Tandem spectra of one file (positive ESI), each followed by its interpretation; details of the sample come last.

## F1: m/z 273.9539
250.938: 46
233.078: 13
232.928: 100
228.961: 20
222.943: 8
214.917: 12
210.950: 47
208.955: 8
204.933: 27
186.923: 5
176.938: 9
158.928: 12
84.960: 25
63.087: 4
Likely inorganic or metal-containing ion. Observed at 2.3 min.

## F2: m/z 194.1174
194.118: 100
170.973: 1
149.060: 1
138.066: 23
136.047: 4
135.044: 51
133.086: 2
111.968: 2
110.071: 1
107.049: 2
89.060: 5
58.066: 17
Fragment formulas: 135.044 C8H7O2+, 107.049 C7H7O+, 58.066 C3H8N+. [M]+ of C11H16NO2; best candidate, uncertain: (4-carboxyphenyl)methyl-trimethylazanium, C[N+](C)(C)Cc1ccc(C(=O)O)cc1. Observed at 2.3 min.
Chance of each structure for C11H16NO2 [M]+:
(4-carboxyphenyl)methyl-trimethylazanium, C[N+](C)(C)Cc1ccc(C(=O)O)cc1 0.55
(3-carboxyphenyl)methyl-trimethylazanium, C[N+](C)(C)Cc1cccc(C(=O)O)c1 0.06
none of these 0.39

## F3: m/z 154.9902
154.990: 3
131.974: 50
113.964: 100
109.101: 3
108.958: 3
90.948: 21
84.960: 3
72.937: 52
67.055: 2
Likely inorganic or metal-containing ion. Observed at 2.3 min.

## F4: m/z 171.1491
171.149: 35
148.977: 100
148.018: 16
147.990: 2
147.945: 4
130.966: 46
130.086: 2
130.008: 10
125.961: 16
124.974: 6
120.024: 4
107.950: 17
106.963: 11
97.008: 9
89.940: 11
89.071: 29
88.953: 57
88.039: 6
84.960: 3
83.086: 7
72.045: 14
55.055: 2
Ion formula probably C9H19N2O+. This scan alone may not settle the call. Much of the strong signal is not assigned to this ion. Observed at 2.3 min.

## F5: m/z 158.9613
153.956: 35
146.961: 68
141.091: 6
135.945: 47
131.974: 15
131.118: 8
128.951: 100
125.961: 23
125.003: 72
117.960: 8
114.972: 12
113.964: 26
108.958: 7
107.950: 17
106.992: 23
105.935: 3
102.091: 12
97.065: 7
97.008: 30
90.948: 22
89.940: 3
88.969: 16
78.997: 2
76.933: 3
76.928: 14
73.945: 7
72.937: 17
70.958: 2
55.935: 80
Likely inorganic or metal-containing ion. Observed at 2.4 min.

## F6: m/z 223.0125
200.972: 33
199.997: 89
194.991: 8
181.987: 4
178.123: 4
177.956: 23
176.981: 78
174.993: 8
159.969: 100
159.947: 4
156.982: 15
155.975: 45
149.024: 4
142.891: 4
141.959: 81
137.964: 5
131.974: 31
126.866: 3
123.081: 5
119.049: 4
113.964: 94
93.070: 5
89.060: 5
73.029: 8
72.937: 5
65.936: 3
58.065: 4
Likely inorganic or metal-containing ion. Observed at 2.4 min.

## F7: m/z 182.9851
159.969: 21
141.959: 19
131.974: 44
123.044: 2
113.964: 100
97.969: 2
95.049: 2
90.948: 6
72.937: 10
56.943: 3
Likely inorganic or metal-containing ion. Observed at 2.4 min.

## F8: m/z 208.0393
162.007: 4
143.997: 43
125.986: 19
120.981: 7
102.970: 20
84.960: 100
Reads as calcium adduct ion (CaC7H10N3O2+). Observed at 2.4 min.

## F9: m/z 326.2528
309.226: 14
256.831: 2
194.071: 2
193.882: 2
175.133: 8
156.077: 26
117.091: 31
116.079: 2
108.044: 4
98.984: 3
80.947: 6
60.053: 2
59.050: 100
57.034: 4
Fragments: 309.226 C15H33O6+, 117.091 C6H13O2+, 59.050 C3H7O+. [M+NH4]+ of C15H32O6; best candidate, uncertain: PPG (5), CC(O)COC(C)COC(C)COC(C)COC(C)CO. Class: Organooxygen compounds. Observed at 2.5 min.
Chance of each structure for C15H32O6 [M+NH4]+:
PPG (5), CC(O)COC(C)COC(C)COC(C)COC(C)CO 0.69
OCCCOCCCOCCCOCCCOCCCO 0.09
CC(O)COCC(C)OC(C)COCC(C)OC(C)CO 0.03
none of these 0.19

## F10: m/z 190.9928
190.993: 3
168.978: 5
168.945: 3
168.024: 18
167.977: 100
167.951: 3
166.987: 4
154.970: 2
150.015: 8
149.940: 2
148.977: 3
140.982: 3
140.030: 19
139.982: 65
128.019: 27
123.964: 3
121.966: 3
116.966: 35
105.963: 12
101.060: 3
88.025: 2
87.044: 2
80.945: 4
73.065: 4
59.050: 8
Likely inorganic or metal-containing ion. Observed at 2.5 min.

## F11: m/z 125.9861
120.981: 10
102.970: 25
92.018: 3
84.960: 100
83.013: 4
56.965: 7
Reads as calcium adduct ion (CaC3H4NO2+). Observed at 2.5 min.

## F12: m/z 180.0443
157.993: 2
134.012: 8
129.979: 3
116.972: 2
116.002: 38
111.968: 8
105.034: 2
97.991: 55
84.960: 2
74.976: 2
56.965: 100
Reads as calcium adduct ion (CaC6H10N3O+). Observed at 2.5 min.

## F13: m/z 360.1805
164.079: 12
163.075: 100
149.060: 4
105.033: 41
Assigned ions: 163.075 C10H11O2+, 149.060 C9H9O2+, 105.033 C7H5O+. [M+NH4]+ of C20H22O5; best candidate, uncertain: Di(propylene glycol) dibenzoate, CC(COCC(C)OC(=O)c1ccccc1)OC(=O)c1ccccc1. Class: Benzene and substituted derivatives. Observed at 2.5 min.
Chance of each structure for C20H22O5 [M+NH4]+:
Di(propylene glycol) dibenzoate, CC(COCC(C)OC(=O)c1ccccc1)OC(=O)c1ccccc1 0.63
2-(2-benzoyloxypropoxy)propyl benzoate, CC(COC(=O)c1ccccc1)OCC(C)OC(=O)c1ccccc1 0.14
2-(1-benzoyloxypropan-2-yloxy)propyl benzoate, CC(COC(=O)c1ccccc1)OC(C)COC(=O)c1ccccc1 0.06
3-(3-benzoyloxypropoxy)propyl benzoate, O=C(OCCCOCCCOC(=O)c1ccccc1)c1ccccc1 0.04
none of these 0.13

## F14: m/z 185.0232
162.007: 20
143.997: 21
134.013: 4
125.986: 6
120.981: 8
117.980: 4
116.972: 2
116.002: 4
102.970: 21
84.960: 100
Reads as calcium adduct ion (CaC5H9N2O3+). Observed at 2.7 min.

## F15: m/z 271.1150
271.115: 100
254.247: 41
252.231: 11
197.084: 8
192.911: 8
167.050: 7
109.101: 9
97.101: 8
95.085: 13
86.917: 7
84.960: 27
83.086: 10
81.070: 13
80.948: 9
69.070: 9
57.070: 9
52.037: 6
Unassigned. Observed at 2.8 min.

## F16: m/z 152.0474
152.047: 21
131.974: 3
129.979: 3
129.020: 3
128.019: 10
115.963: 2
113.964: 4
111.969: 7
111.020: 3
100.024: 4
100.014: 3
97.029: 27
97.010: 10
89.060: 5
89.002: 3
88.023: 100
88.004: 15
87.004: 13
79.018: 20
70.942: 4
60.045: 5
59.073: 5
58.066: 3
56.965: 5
No annotation. Observed at 2.8 min.

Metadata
Organism or sample type: Leptospira
Mass spectrometer: Q Exactive
Preparation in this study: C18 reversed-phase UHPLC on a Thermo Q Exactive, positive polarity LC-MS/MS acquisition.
Method: C18 RP-UHPLC Q Exactive positive mode
